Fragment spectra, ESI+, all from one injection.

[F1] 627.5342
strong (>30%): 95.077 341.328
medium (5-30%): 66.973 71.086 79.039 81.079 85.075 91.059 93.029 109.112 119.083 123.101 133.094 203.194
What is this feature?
The ion is C41H71O4+. This scan alone may not settle the call. Much of the strong signal is not assigned to this ion. Retention 25.5 min.

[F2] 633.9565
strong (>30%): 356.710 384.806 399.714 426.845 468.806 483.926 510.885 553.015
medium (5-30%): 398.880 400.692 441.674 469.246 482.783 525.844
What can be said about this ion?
Likely inorganic or metal-containing ion. Retention 25.4 min.

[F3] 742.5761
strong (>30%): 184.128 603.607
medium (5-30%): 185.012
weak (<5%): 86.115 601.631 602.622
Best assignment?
Tentative composition C42H81NO7P+. This scan alone may not settle the call. Much of the strong signal is not assigned to this ion. Retention 25.4 min.

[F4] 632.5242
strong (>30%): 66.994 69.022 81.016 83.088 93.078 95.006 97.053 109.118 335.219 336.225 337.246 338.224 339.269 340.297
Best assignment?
The ion is C39H70NO5+. This scan alone may not settle the call. Much of the strong signal is not assigned to this ion. Retention 25.4 min.

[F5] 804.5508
strong (>30%): 184.094 [C7H15NNaO3+]
medium (5-30%): 86.117 185.070 622.553 746.541 [C42H78NNaO6P+ (loss of C2H2O2)]
weak (<5%): 146.931
Best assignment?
Tentative composition C44H80NNaO8P+. Retention 25.4 min.

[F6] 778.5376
strong (>30%): 184.111 [C13H14N+] 637.577
medium (5-30%): 72.973 91.053 [C7H7+] 146.943 355.951 357.102 359.148 360.975 573.548 595.582
weak (<5%): 299.100 355.049 358.073
What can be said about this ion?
Likely formula C44H76NO8P ([M+H]+, ion C44H77NO8P+). Likely class: Glycerophospholipids. This scan alone may not settle the call. Retention 25.4 min.

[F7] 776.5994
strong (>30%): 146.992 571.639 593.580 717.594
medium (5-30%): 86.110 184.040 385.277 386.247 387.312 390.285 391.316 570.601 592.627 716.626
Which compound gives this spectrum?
Tentative composition C42H84N2O8P+. The selected precursor is its M+1 isotope peak. Retention 25.5 min.

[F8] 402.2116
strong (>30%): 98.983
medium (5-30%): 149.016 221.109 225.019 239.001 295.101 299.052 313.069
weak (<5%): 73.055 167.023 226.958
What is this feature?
Likely siloxane background ion. This scan alone may not settle the call. Retention 25.5 min.

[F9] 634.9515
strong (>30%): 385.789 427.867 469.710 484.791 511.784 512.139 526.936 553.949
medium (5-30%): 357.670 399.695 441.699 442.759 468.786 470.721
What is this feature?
Likely inorganic or metal-containing ion. Retention 25.4 min.

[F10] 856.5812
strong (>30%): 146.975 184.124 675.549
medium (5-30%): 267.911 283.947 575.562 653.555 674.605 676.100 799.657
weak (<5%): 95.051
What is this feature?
Tentatively the lipid PC 40:6 (C48H84NO8P, [M+Na]+). This scan alone may not settle the call. Retention 25.5 min.

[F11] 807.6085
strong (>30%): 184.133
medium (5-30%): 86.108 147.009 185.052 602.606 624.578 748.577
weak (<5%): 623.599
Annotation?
Tentative composition C47H85NO7P+. Retention 25.5 min.

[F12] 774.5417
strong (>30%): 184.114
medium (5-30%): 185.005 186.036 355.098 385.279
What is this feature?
Tentative composition C45H77NO7P+. This scan alone may not settle the call. Much of the strong signal is not assigned to this ion. Retention 25.4 min.

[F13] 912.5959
strong (>30%): 282.965
medium (5-30%): 81.008 91.026 95.045 107.085 [C8H11+] 133.103 147.079 [C10H11O+] 183.865 220.077 283.989 562.251 609.560 [C42H73O2+] 630.419 630.822
Which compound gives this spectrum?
Tentative composition C49H87NO12P+. Retention 25.5 min.

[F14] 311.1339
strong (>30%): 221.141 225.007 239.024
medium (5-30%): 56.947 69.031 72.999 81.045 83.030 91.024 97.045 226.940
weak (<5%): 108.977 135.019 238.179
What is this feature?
Likely siloxane background ion. This scan alone may not settle the call. Retention 25.6 min.

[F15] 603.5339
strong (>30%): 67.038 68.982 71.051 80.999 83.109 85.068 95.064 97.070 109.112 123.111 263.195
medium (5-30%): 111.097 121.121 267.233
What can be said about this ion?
The ion is C39H71O4+. This scan alone may not settle the call. Retention 25.6 min.

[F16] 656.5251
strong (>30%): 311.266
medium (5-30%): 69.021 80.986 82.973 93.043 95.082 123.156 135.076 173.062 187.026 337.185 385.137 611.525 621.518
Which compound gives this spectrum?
Tentative composition C41H70NO5+. This scan alone may not settle the call. Much of the strong signal is not assigned to this ion. Retention 25.4 min.

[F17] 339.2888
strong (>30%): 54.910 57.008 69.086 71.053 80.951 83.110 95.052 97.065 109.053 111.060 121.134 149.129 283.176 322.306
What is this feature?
Tentative composition C21H39O3+. This scan alone may not settle the call. Much of the strong signal is not assigned to this ion. Retention 25.5 min.

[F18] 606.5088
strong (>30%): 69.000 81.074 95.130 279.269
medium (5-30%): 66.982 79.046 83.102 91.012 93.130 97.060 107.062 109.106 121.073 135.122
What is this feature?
Tentative composition C37H68NO5+. Much of the strong signal is not assigned to this ion. Retention 25.4 min.

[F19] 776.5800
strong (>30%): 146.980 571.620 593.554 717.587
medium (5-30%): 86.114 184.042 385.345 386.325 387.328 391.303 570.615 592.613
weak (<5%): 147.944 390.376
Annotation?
Tentative composition C42H83NO9P+. This scan alone may not settle the call. Retention 25.5 min.

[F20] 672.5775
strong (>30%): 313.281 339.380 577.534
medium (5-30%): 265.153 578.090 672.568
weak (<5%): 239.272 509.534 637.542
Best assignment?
The ion is C39H78NO7+. This scan alone may not settle the call. Much of the strong signal is not assigned to this ion. Retention 25.6 min.

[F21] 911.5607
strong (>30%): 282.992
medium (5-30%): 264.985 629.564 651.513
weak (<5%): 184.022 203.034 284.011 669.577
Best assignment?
The ion is C47H85NaO13P+. Another ion of the same compound would help confirm this. Retention 25.4 min.

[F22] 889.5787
strong (>30%): 630.441 631.585 [C38H79O6+]
medium (5-30%): 85.103 104.045 135.096 227.985 307.918 342.218 549.656 629.524 [C37H74O5P+] 799.667
weak (<5%): 121.056 123.106 526.133
Annotation?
Tentatively the lipid PI 38:3 (C47H85O13P, [M+H]+). This scan alone may not settle the call. Retention 25.4 min.

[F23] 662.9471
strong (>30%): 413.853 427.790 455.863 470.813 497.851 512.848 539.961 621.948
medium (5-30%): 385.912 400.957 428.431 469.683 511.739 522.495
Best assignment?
Likely inorganic or metal-containing ion. Retention 25.5 min.

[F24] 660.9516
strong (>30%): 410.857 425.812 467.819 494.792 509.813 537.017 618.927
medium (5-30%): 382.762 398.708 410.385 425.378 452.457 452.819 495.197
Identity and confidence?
Likely inorganic or metal-containing ion. Retention 25.4 min.

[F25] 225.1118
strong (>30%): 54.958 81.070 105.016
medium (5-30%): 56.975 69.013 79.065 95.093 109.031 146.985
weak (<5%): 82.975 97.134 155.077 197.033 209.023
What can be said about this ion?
The ion is C12H17O4+. This scan alone may not settle the call. Retention 25.5 min.

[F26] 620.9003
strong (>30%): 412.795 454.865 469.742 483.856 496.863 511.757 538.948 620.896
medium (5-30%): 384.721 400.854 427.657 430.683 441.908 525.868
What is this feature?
Likely inorganic or metal-containing ion. Retention 25.6 min.

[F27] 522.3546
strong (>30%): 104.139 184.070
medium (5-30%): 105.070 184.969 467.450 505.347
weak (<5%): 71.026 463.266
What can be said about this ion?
Tentative composition C26H53NO7P+. Much of the strong signal is not assigned to this ion. Retention 25.4 min.

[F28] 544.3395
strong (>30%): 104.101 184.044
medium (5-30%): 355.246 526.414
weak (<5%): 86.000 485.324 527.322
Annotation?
Tentative composition C28H51NO7P+. Retention 25.5 min.

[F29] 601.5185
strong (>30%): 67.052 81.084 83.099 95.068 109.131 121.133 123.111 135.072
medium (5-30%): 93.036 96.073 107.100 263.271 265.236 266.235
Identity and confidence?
The ion is C39H69O4+. This scan alone may not settle the call. Much of the strong signal is not assigned to this ion. Retention 25.4 min.

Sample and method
Organism: Homo sapiens
Acquired on: Orbitrap Eclipse
Study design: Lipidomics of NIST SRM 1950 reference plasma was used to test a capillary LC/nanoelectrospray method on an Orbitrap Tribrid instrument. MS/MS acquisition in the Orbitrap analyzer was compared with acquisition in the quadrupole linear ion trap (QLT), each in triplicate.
Method: MS/MS in quadrupole linear ion trap
Material: plasma (NIST SRM 1950 reference material)
Study: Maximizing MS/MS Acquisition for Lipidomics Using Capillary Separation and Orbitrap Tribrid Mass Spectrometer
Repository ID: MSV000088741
